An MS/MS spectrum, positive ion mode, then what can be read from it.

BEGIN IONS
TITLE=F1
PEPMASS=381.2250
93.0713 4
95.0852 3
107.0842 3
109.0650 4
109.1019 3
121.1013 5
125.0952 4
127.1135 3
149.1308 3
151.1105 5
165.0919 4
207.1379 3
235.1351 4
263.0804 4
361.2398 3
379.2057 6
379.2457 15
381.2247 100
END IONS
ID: The ion is C19H34NaO6+. This ion alone may not settle the call. tR 418 s.

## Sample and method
Organism: Homo sapiens
Instrument: maXis
Preparation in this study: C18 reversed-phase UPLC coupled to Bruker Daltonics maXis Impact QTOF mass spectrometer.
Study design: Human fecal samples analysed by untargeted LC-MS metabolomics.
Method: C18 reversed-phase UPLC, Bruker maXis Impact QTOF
Material: feces
Project: ONR - Human- QTOF
Tags: human, fecal
